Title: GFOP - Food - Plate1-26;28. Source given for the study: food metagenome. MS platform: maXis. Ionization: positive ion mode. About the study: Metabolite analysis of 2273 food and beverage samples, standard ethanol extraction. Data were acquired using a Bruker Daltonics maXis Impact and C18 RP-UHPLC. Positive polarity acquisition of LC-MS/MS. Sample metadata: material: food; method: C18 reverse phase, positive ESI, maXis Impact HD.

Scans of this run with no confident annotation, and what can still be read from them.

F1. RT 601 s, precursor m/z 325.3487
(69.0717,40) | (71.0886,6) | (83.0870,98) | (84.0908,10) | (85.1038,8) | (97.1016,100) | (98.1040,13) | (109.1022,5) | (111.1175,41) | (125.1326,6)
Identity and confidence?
By mass alone: 125.1326 C9H17+, 111.1175 C8H15+, 109.1022 C8H13+, 97.1016 C7H13+.

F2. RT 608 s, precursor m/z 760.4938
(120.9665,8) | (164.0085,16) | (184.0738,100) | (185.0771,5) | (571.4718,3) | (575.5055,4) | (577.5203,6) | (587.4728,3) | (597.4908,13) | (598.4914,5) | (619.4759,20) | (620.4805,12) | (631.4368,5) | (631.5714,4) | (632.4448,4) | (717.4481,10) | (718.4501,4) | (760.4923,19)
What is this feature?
Best ion formula, uncertain: C41H72NNaO8P+. Another ion of the same compound would help confirm this. Confidence 0.80.
Peak formulas, by exact mass: 164.0085: C2H8NNaO4P+ | 597.4908: C39H65O4+ | 717.4481: C39H67NaO8P+ (loss of C2H5N) | 760.4923: C41H72NNaO8P+ (precursor)

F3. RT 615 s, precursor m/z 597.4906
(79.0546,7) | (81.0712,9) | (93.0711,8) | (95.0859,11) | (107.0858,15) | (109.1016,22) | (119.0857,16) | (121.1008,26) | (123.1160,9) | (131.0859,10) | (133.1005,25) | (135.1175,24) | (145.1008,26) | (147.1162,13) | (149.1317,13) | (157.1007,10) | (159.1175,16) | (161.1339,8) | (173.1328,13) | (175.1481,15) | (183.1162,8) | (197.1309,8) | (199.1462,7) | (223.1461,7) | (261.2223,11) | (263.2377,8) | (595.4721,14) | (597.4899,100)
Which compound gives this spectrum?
Best ion formula, uncertain: C39H65O4+. Confidence 0.54.
Peak formulas, by exact mass: 79.0546: C6H7+ | 95.0859: C7H11+ | 107.0858: C8H11+ | 109.1016: C8H13+ | 119.0857: C9H11+ | 121.1008: C9H13+ | 123.1160: C9H15+ | 131.0859: C10H11+ | 133.1005: C10H13+ | 135.1175: C10H15+ | 145.1008: C11H13+ | 147.1162: C11H15+ | 149.1317: C11H17+ | 157.1007: C12H13+ | 159.1175: C12H15+ | 173.1328: C13H17+ | 175.1481: C13H19+ | 183.1162: C14H15+ | 197.1309: C15H17+ | 223.1461: C17H19+ | 261.2223: C18H29O+ | 263.2377: C18H31O+ | 597.4899: C39H65O4+ (precursor)

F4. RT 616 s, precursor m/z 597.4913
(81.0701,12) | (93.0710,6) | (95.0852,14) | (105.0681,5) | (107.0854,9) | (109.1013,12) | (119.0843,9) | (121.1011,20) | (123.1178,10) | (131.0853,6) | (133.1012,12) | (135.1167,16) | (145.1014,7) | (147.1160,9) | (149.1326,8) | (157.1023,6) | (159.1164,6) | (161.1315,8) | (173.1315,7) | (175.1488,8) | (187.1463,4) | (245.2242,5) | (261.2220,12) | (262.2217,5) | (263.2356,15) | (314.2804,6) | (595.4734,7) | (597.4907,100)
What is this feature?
C39H65O4+; most likely C39H66O5 as [M+H-H2O]+. No structure assigned. Likely class: Glycerolipids. Confidence 0.85.
Peak formulas, by exact mass: 81.0701: C6H9+ | 93.0710: C7H9+ | 95.0852: C7H11+ | 107.0854: C8H11+ | 109.1013: C8H13+ | 119.0843: C9H11+ | 121.1011: C9H13+ | 123.1178: C9H15+ | 131.0853: C10H11+ | 133.1012: C10H13+ | 135.1167: C10H15+ | 145.1014: C11H13+ | 147.1160: C11H15+ | 149.1326: C11H17+ | 159.1164: C12H15+ | 161.1315: C12H17+ | 173.1315: C13H17+ | 175.1488: C13H19+ | 245.2242: C18H29+ | 261.2220: C18H29O+ | 263.2356: C18H31O+ | 597.4907: C39H65O4+ (precursor)

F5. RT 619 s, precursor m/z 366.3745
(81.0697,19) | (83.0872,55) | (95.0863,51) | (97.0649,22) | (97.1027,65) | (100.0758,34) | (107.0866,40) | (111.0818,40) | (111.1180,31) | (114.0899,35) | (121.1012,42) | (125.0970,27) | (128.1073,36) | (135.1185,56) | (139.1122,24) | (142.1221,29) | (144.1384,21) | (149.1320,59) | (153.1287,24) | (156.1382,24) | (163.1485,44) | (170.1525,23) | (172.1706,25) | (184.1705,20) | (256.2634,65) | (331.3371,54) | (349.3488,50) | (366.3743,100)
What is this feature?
Ion formula C24H48NO+; adduct and structure open. Likely class: Fatty Acyls. Confidence 1.00.
Peak formulas, by exact mass: 81.0697: C6H9+ | 95.0863: C7H11+ | 97.0649: C6H9O+ | 100.0758: C5H10NO+ | 107.0866: C8H11+ | 114.0899: C6H12NO+ | 121.1012: C9H13+ | 125.0970: C8H13O+ | 128.1073: C7H14NO+ | 139.1122: C9H15O+ | 142.1221: C8H16NO+ | 144.1384: C8H18NO+ | 149.1320: C11H17+ | 156.1382: C9H18NO+ | 163.1485: C12H19+ | 170.1525: C10H20NO+ | 172.1706: C10H22NO+ | 184.1705: C11H22NO+ | 256.2634: C16H34NO+ | 331.3371: C24H43+ (loss of H2O + NH3) | 366.3743: C24H48NO+ (precursor)

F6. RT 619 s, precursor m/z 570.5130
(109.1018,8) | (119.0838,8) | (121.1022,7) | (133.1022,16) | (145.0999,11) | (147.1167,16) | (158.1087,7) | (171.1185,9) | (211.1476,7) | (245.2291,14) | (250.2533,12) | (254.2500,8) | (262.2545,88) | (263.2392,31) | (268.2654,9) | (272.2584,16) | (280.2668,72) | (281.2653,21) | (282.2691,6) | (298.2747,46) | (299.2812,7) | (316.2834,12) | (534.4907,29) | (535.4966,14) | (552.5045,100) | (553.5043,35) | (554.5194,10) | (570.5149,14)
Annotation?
Ion formula C34H68NO5+; adduct and structure open. Confidence 1.00.
Peak formulas, by exact mass: 109.1018: C8H13+ | 121.1022: C9H13+ | 133.1022: C10H13+ | 145.0999: C11H13+ | 147.1167: C11H15+ | 211.1476: C16H19+ | 250.2533: C17H32N+ | 262.2545: C18H32N+ | 272.2584: C16H34NO2+ | 298.2747: C18H36NO2+ | 316.2834: C18H38NO3+ | 534.4907: C34H64NO3+ (loss of 2 H2O) | 570.5149: C34H68NO5+ (precursor)

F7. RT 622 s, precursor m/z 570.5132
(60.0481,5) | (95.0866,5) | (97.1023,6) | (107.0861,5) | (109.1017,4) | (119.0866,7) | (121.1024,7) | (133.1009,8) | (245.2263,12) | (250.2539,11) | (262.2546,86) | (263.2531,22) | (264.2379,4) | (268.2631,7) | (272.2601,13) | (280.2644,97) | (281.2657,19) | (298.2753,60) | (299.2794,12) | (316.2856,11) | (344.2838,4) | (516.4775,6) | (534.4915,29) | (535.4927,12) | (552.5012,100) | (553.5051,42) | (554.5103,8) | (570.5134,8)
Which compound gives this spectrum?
C34H68NO5+; most likely C34H67NO5 as [M+H]+. No structure assigned. Confidence 0.99.
Peak formulas, by exact mass: 95.0866: C7H11+ | 97.1023: C7H13+ | 107.0861: C8H11+ | 109.1017: C8H13+ | 119.0866: C9H11+ | 133.1009: C10H13+ | 245.2263: C18H29+ | 250.2539: C17H32N+ | 262.2546: C18H32N+ | 268.2631: C17H34NO+ | 272.2601: C16H34NO2+ | 280.2644: C18H34NO+ | 298.2753: C18H36NO2+ | 316.2856: C18H38NO3+ | 516.4775: C34H62NO2+ (loss of 3 H2O) | 534.4915: C34H64NO3+ (loss of 2 H2O) | 552.5012: C34H66NO4+ (loss of H2O) | 570.5134: C34H68NO5+ (precursor)

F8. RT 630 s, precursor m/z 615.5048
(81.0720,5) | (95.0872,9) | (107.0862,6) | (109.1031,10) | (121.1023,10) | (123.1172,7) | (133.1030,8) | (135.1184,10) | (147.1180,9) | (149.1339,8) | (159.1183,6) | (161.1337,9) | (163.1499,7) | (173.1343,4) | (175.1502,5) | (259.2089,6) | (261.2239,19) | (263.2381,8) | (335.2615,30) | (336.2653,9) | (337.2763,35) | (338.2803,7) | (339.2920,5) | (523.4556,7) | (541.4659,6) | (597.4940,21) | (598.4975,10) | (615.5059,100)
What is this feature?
Precursor loses H2O to 597.4940. By mass alone: 123.1172 C9H15+, 121.1023 C9H13+, 107.0862 C8H11+.

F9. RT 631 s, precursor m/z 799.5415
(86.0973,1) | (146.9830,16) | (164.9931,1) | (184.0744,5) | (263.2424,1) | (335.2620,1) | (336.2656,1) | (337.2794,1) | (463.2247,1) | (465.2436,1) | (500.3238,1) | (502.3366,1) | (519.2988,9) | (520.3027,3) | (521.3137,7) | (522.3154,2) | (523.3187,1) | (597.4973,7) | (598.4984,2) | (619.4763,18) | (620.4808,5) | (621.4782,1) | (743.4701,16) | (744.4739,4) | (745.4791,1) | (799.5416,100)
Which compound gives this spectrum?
Precursor loses C6H12O6 to 619.4763. By mass alone: 86.0973 C5H12N+.

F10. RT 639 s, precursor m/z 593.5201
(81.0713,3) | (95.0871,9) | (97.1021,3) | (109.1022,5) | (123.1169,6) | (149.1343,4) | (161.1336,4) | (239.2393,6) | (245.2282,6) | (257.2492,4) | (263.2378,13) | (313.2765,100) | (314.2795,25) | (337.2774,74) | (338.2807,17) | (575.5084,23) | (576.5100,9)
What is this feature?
Precursor loses H2O to 575.5084. By mass alone: 123.1169 C9H15+, 109.1022 C8H13+.

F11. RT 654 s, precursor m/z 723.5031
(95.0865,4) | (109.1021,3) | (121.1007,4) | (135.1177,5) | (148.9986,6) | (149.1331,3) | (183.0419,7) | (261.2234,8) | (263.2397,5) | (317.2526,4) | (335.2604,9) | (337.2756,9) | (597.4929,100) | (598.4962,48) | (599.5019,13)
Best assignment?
C41H72O8P+; most likely C41H71O8P as [M+H]+. No structure assigned.

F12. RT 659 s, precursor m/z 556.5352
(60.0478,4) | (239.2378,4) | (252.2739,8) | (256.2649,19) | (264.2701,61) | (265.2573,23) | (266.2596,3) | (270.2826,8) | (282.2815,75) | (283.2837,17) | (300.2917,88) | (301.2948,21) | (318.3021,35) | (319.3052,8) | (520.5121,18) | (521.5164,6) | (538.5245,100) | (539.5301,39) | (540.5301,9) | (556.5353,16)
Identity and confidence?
Ion formula C34H70NO4+; adduct and structure open.

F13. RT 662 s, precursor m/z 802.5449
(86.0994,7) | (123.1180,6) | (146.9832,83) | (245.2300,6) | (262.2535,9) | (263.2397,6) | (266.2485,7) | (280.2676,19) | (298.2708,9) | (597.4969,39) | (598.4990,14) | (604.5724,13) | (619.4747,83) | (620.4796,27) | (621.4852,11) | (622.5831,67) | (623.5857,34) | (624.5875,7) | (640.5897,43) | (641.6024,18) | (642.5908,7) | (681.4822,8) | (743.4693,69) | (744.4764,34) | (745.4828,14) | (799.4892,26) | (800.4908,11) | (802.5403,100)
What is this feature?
Precursor loses C3H9N to 743.4693.

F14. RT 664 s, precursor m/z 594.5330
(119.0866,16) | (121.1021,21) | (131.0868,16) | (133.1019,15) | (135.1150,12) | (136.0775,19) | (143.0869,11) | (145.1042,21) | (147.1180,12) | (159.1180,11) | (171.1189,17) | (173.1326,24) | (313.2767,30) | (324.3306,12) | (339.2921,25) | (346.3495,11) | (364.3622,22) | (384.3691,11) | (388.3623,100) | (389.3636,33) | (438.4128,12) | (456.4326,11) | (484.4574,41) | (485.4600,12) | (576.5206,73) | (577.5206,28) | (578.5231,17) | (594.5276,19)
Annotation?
Precursor loses H2O to 576.5206. By mass alone: 173.1326 C13H17+, 133.1019 C10H13+, 121.1021 C9H13+.

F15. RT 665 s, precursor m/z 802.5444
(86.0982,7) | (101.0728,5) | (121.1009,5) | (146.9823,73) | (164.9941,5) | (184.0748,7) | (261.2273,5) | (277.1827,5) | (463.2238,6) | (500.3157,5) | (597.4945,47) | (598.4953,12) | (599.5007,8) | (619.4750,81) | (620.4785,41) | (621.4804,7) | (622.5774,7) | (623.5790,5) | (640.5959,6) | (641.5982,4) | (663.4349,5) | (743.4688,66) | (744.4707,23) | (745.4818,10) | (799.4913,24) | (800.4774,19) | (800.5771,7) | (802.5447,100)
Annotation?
Precursor loses C3H9N to 743.4688. By mass alone: 121.1009 C9H13+.
